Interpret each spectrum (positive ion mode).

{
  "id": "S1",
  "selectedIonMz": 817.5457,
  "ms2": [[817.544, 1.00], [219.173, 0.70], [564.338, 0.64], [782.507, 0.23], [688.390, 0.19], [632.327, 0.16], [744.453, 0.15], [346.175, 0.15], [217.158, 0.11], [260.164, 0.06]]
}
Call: C48H73N4O7+; most likely C48H69N3O7 as [M+NH4]+. No structure assigned. Likely class: Benzene and substituted derivatives. RT 5.2 min.
Assigned peaks: 817.544 C48H73N4O7+ precursor; 782.507 C48H68N3O6+; 744.453 C44H62N3O7+; 346.175 C18H24N3O4+; 260.164 C16H22NO2+; 217.158 C15H21O+
Possible structures for C48H69N3O7 [M+NH4]+ (probability): CC(C)(C)c1cc(Cn2c(=O)n(Cc3cc(C(C)(C)C)c(O)c(C(C)(C)C)c3)c(=O)n(C(O)c3cc(C(C)(C)C)c(O)c(C(C)(C)C)c3)c2=O)cc(C(C)(C)C)c1O (in silico) 0.12; CC(C)(C)c1cc(Cn2c(=O)n(Cc3cc(C(C)(C)C)c(O)c(C(C)(C)C)c3)c(=O)n(Cc3cc(C(C)(C)C)c(O)c(C(C)(C)CO)c3)c2=O)cc(C(C)(C)C)c1O (in silico) 0.04; something else 0.84

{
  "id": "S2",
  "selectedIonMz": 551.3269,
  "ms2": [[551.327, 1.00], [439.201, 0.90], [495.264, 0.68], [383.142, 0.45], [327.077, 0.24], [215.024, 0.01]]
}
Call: [M+H]+ of C34H47O4P; best candidate, uncertain: bis(2,4-ditert-butylphenyl) phenyl phosphate, CC(C)(C)c1ccc(OP(=O)(Oc2ccccc2)Oc2ccc(C(C)(C)C)cc2C(C)(C)C)c(C(C)(C)C)c1. RT 5.5 min.
Assigned peaks: 551.327 C34H48O4P+ precursor; 495.264 C30H40O4P+; 439.201 C26H32O4P+; 383.142 C22H24O4P+; 327.077 C18H16O4P+
Possible structures for C34H47O4P [M+H]+ (probability): bis(2,4-ditert-butylphenyl) phenyl phosphate, CC(C)(C)c1ccc(OP(=O)(Oc2ccccc2)Oc2ccc(C(C)(C)C)cc2C(C)(C)C)c(C(C)(C)C)c1 0.55; something else 0.45

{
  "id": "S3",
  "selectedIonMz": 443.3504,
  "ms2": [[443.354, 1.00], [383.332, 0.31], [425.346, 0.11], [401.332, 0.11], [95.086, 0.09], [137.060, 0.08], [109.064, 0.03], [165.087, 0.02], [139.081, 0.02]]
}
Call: [M+H]+ of C29H46O3; best candidate, uncertain: 7-Oxocholesteryl acetate, CC(=O)OC1CCC2(C)C(=CC(=O)C3C2CCC2(C)C(C(C)CCCC(C)C)CCC32)C1. Likely class: Steroids and steroid derivatives. RT 5.2 min.
Assigned peaks: 443.354 C29H47O3+ precursor; 383.332 C27H43O+; 137.060 C8H9O2+; 109.064 C7H9O+; 95.086 C7H11+
Possible structures for C29H46O3 [M+H]+ (probability): 7-Oxocholesteryl acetate, CC(=O)OC1CCC2(C)C(=CC(=O)C3C2CCC2(C)C(C(C)CCCC(C)C)CCC32)C1 0.61; CCCCCCCCC1CCC2C3C(=O)C=C4CC(OC(C)=O)CCC4(C)C3CCC12C 0.06; CC(=O)OC1CCC2(C)C(CCC34OC32CCC2(C)C4=CCC2C(C)CCCC(C)C)C1 0.03; something else 0.30

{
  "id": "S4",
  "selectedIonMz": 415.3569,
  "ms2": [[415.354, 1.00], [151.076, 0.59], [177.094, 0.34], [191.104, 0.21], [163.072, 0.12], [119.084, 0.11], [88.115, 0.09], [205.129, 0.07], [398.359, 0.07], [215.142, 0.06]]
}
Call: Ion formula probably C28H47O2+. This scan alone may not settle the call. RT 5.1 min.

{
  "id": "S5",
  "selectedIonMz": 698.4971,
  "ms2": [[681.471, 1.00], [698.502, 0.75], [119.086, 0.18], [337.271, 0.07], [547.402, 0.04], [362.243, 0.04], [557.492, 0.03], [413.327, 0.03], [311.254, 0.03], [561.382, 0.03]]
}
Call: Ion formula probably C42H68NO7+. RT 6.1 min.
Assigned peaks: 698.502 C42H68NO7+ precursor; 681.471 C42H65O7+; 119.086 C9H11+
Possible structures for C42H64O7 [M+NH4]+ (probability): CCCCCCCCCCCCCCCCCC(=O)OCC(O)C1OC(c2ccc(C)c(C)c2)OC2COC(c3ccc(C)c(C)c3)OC21 0.14; something else 0.86

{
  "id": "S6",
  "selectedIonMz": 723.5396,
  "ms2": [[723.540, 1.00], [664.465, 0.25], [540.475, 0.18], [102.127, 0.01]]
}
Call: Probably SM 34:2;O2, C39H77N2O6P, as [M+Na]+. RT 5.2 min.
Assigned peaks: 723.540 C39H77N2NaO6P+ precursor; 664.465 C36H68NNaO6P+; 102.127 C6H16N+

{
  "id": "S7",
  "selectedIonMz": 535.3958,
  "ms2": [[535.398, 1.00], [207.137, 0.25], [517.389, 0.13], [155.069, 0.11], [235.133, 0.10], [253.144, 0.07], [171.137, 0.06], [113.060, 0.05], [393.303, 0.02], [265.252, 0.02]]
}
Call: C32H55O6+; most likely C32H54O6 as [M+H]+. No structure assigned. RT 6.5 min.
Assigned peaks: 535.398 C32H55O6+ precursor; 517.389 C32H53O5+; 393.303 C24H41O4+; 265.252 C18H33O+; 253.144 C14H21O4+; 235.133 C14H19O3+; 207.137 C13H19O2+; 171.137 C10H19O2+; 155.069 C8H11O3+; 113.060 C6H9O2+

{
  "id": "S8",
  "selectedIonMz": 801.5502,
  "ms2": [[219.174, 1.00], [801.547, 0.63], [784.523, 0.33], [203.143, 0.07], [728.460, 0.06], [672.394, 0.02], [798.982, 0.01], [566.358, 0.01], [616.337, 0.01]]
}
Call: [M+NH4]+ of C48H69N3O6; best candidate, uncertain: Irganox 3114, CC(C)(C)c1cc(Cn2c(=O)n(Cc3cc(C(C)(C)C)c(O)c(C(C)(C)C)c3)c(=O)n(Cc3cc(C(C)(C)C)c(O)c(C(C)(C)C)c3)c2=O)cc(C(C)(C)C)c1O. RT 5.5 min.
Assigned peaks: 801.547 C48H73N4O6+ precursor; 784.523 C48H70N3O6+; 728.460 C44H62N3O6+; 219.174 C15H23O+; 203.143 C14H19O+
Possible structures for C48H69N3O6 [M+NH4]+ (probability): Irganox 3114, CC(C)(C)c1cc(Cn2c(=O)n(Cc3cc(C(C)(C)C)c(O)c(C(C)(C)C)c3)c(=O)n(Cc3cc(C(C)(C)C)c(O)c(C(C)(C)C)c3)c2=O)cc(C(C)(C)C)c1O 0.66; something else 0.34

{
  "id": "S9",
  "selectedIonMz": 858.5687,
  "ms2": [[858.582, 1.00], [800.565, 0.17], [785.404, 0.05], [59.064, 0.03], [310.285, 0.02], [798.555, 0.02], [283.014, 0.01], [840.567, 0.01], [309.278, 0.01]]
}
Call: Ion formula probably C50H76N5O7+. This ion alone may not settle the call. RT 5.2 min.
Assigned peaks: 858.582 C50H76N5O7+ precursor; 840.567 C50H74N5O6+; 798.555 C48H72N5O5+; 310.285 C18H36N3O+

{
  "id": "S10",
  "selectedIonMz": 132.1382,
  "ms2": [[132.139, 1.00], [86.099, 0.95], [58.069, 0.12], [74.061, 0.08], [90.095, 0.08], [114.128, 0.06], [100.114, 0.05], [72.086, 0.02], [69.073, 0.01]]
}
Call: Composition C7H18NO+; not identified further. This scan alone may not settle the call. Some main peaks are unassigned, so the spectrum may be mixed. RT 5.1 min.

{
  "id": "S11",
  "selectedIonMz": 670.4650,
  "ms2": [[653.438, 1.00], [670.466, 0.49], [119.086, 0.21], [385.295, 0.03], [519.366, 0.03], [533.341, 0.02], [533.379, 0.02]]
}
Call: C40H64NO7+; most likely C40H60O7 as [M+NH4]+. No structure assigned. RT 5.3 min.
Assigned peaks: 670.466 C40H64NO7+ precursor; 653.438 C40H61O7+; 119.086 C9H11+
Possible structures for C40H60O7 [M+NH4]+ (probability): CCCCCCCCCCCCCCCCCC(=O)OCC(O)C1OC(c2ccc(C)cc2)OC2COC(c3ccc(C)cc3)OC21 0.30; CCCCCCCCCCCCCCCCCC(=O)OCC(O)C1OC(c2ccc(C)c(C)c2)OC2COC(c3ccccc3)OC21 (in silico) 0.03; CCCCCCCCCCCCCCCC(=O)OCC(O)C1OC(c2ccc(CC)cc2)OC2COC(c3ccc(CC)cc3)OC21 (in silico) 0.03; something else 0.64

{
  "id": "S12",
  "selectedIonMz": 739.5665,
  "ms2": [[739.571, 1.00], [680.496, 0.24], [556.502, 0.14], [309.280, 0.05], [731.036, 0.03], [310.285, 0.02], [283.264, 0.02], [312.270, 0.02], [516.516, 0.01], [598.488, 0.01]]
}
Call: C40H81N2NaO6P+; most likely C40H81N2O6P as [M+Na]+. No structure assigned. RT 6.1 min.
Assigned peaks: 739.571 C40H81N2NaO6P+ precursor; 680.496 C37H72NNaO6P+; 312.270 C22H34N+; 309.280 C20H37O2+; 283.264 C18H35O2+

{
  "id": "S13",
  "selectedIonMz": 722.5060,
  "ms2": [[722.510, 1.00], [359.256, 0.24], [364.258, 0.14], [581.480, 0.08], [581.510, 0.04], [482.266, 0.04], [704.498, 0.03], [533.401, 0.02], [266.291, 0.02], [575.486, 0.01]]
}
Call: Tentatively the lipid PE O-36:6 (C41H72NO7P, [M+H]+). RT 6.2 min.
Assigned peaks: 722.510 C41H73NO7P+ precursor; 704.498 C41H71NO6P+; 482.266 C25H41NO6P+; 359.256 C23H35O3+

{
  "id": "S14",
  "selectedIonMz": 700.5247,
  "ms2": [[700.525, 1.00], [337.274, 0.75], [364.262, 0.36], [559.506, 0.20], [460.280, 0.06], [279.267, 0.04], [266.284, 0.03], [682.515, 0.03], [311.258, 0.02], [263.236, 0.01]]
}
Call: Tentatively the lipid PE O-34:3 (C39H74NO7P, [M+H]+). RT 6.6 min.
Assigned peaks: 700.525 C39H75NO7P+ precursor; 559.506 C37H67O3+; 460.280 C23H43NO6P+; 337.274 C21H37O3+; 279.267 C19H35O+; 266.284 C18H36N+

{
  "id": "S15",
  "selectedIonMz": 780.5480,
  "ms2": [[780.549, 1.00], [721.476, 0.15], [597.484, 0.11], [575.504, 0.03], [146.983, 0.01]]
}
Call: C42H80NNaO8P+; most likely C42H80NO8P as [M+Na]+. No structure assigned. Likely class: Glycerophospholipids. RT 6.1 min.
Assigned peaks: 780.549 C42H80NNaO8P+ precursor; 721.476 C39H71NaO8P+; 146.983 C2H5NaO4P+

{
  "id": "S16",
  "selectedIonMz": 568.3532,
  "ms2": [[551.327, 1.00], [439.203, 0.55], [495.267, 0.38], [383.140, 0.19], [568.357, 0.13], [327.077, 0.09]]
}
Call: C34H51NO4P+; most likely C34H47O4P as [M+NH4]+. No structure assigned. RT 5.5 min.
Assigned peaks: 568.357 C34H51NO4P+ precursor; 551.327 C34H48O4P+; 495.267 C30H40O4P+; 439.203 C26H32O4P+; 383.140 C22H24O4P+; 327.077 C18H16O4P+
Possible structures for C34H47O4P [M+NH4]+ (probability): bis(2,4-ditert-butylphenyl) phenyl phosphate, CC(C)(C)c1ccc(OP(=O)(Oc2ccccc2)Oc2ccc(C(C)(C)C)cc2C(C)(C)C)c(C(C)(C)C)c1 0.22; CC(C)(C)c1ccc(OP(=O)(Oc2ccc(C(C)(C)C)cc2)Oc2ccc(C(C)(C)C)cc2C(C)(C)C)cc1 (in silico) 0.12; something else 0.66

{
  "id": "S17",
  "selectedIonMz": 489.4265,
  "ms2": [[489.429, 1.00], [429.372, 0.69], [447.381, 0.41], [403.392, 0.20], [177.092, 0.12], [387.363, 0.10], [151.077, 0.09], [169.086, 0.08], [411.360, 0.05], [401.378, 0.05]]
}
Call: Neutral losses: C3H6 to 447.381. Tentative formulas, best first: C32H57O3+ 0.73. Top candidate: [M+H]+ of C32H56O3. If C32H57O3+: main product ions: 447.381 C29H51O3+, 429.372 C29H49O2+, 411.360 C29H47O+, 403.392 C28H51O+, 401.378 C28H49O+, 387.363 C27H47O+, 177.092 C11H13O2+, 169.086 C9H13O3+, 151.077 C9H11O2+. RT 6.6 min.

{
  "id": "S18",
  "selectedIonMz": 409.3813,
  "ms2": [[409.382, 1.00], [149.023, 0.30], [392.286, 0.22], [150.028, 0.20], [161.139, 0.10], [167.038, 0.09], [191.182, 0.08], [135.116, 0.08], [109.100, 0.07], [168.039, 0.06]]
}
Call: Low-mass fragments fit 168.039 C6H6N3O3+, 161.139 C6H17N4O+. RT 6.0 min.

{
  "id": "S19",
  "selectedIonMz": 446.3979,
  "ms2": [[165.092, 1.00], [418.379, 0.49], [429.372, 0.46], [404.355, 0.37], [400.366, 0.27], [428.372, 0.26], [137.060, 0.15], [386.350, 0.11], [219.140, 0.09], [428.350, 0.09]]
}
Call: Ion formula probably C29H52NO2+. RT 6.3 min.
Assigned peaks: 429.372 C29H49O2+; 404.355 C26H46NO2+; 219.140 C14H19O2+; 165.092 C10H13O2+; 137.060 C8H9O2+

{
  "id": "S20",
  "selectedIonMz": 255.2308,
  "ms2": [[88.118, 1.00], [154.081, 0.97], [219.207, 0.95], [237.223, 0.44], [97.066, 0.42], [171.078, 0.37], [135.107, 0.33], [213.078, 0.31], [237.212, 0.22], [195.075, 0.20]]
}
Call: Low-mass fragments fit 97.066 C6H9O+. RT 5.1 min.

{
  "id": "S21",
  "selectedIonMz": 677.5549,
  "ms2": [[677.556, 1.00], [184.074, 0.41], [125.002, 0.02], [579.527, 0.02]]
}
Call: Probably SM 32:0;O2, C37H77N2O6P, as [M+H]+. RT 5.3 min.
Assigned peaks: 677.556 C37H78N2O6P+ precursor; 579.527 C32H72N2O4P+; 184.074 C5H15NO4P+

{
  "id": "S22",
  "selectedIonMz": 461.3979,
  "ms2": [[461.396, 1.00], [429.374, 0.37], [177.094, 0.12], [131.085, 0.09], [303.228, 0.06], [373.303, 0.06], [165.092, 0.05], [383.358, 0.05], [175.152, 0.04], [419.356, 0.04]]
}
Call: Ion formula probably C30H53O3+. RT 5.3 min.
Assigned peaks: 461.396 C30H53O3+ precursor; 429.374 C29H49O2+; 419.356 C27H47O3+; 165.092 C10H13O2+; 131.085 C10H11+

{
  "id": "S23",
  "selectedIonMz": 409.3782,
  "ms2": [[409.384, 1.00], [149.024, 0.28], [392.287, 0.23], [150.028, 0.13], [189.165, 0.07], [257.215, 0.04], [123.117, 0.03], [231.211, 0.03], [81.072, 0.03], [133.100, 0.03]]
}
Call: Low-mass fragments fit 123.117 C9H15+. RT 6.6 min.

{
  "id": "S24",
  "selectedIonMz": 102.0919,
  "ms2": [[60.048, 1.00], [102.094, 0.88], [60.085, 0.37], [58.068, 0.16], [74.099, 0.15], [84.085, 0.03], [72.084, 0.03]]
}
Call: Ion formula probably C5H12NO+. RT 5.3 min.

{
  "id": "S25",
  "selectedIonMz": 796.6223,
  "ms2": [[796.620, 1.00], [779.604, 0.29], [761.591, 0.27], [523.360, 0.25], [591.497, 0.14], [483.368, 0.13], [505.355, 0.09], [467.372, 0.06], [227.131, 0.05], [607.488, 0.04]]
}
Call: Neutral losses: NH3 to 779.604, H2O + NH3 to 761.591. RT 5.9 min.

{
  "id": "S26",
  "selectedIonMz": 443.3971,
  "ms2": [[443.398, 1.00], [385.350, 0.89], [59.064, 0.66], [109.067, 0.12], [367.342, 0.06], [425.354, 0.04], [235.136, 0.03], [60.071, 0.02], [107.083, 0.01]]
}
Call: Ion formula probably C29H51N2O+. Likely class: Steroids and steroid derivatives. RT 5.7 min.
Assigned peaks: 443.398 C29H51N2O+ precursor; 385.350 C27H45O+

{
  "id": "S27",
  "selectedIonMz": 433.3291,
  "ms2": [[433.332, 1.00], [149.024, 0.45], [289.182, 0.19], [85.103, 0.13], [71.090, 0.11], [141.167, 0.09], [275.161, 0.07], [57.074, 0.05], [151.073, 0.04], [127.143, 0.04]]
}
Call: C27H45O4+; most likely C27H44O4 as [M+H]+. No structure assigned. This scan alone may not settle the call. RT 5.1 min.
Assigned peaks: 433.332 C27H45O4+ precursor; 289.182 C18H25O3+; 149.024 C8H5O3+; 85.103 C6H13+
Possible structures for C27H44O4 [M+H]+ (probability): 2-O-decyl 1-O-nonyl benzene-1,2-dicarboxylate, CCCCCCCCCCOC(=O)c1ccccc1C(=O)OCCCCCCCCC 0.13; something else 0.87

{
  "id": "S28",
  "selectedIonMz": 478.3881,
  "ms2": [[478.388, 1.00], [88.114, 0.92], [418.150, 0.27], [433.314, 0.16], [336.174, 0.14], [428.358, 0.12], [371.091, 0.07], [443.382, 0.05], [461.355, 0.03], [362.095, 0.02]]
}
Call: Ion formula probably C29H52NO4+. This scan alone may not settle the call. Some main peaks are unassigned, so the spectrum may be mixed. RT 5.2 min.

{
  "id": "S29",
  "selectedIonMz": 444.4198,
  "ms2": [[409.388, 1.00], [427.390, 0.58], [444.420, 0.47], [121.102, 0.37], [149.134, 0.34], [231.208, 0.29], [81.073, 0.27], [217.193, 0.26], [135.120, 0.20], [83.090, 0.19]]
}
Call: Ion formula probably C30H54NO+. This scan alone may not settle the call. RT 6.0 min.

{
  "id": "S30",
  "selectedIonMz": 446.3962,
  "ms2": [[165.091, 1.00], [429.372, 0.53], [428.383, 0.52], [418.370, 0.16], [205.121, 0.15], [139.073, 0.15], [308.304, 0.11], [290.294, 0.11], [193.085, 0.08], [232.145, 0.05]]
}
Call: Ion formula probably C29H52NO2+. This ion alone may not settle the call. RT 5.0 min.
Assigned peaks: 429.372 C29H49O2+; 418.370 C27H48NO2+; 205.121 C13H17O2+; 165.091 C10H13O2+

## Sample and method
Source: Homo sapiens
Run details: time: 7 days; dose: 1 uM; method: positive ion mode; material: white adipose tissue
Title: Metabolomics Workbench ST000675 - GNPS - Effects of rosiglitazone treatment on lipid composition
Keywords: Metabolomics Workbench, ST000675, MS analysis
